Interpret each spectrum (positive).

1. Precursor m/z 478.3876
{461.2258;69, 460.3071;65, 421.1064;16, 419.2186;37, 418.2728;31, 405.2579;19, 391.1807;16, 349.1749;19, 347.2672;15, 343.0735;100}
Best ion formula, uncertain: C29H52NO4+. Some main peaks are unassigned, so the spectrum may be mixed. Retention time: 2009 s.

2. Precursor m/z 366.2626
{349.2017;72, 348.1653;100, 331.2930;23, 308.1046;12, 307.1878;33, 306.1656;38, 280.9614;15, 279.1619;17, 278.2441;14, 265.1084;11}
Best ion formula, uncertain: C21H36NO4+. Some main peaks are unassigned, so the spectrum may be mixed. Retention time: 2011 s.

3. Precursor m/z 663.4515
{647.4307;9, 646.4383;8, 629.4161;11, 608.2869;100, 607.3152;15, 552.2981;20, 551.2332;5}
The ion is C42H64O4P+. This scan alone may not settle the call. Some main peaks are unassigned, so the spectrum may be mixed. Retention time: 2012 s.

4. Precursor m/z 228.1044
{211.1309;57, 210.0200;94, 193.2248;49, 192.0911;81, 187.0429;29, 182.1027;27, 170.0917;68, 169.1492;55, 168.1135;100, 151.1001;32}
Best ion formula, uncertain: C11H18NO2S+. This scan alone may not settle the call. Some main peaks are unassigned, so the spectrum may be mixed. Retention time: 2017 s.

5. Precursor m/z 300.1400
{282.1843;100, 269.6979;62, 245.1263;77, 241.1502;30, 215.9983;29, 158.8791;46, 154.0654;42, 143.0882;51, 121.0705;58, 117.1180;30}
Low-mass fragments fit 154.0654 C11H8N+. Retention time: 2020 s.

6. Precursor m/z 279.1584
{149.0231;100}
Ion C16H23O4+, likely [M+H]+ of C16H22O4; structure open. (p = 0.77). Retention time: 2032 s.
Peak formulas, by exact mass: 149.0231 C8H5O3+ (C8H18O lost)
Candidates for C16H22O4 [M+H]+, with the chance of each: Dibutyl phthalate, CCCCOC(=O)c1ccccc1C(=O)OCCCC 27%; Diisobutyl phthalate, CC(C)COC(=O)c1ccccc1C(=O)OCC(C)C 7%; Octyl hydrogen phthalate, CCCCCCCCOC(=O)c1ccccc1C(=O)O 7%; other 59%

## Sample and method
Species: Homo sapiens
Instrument: LTQ Velos ETD
Method: LC-MS/MS lipidomics, positive mode
Material: blood plasma
Clinical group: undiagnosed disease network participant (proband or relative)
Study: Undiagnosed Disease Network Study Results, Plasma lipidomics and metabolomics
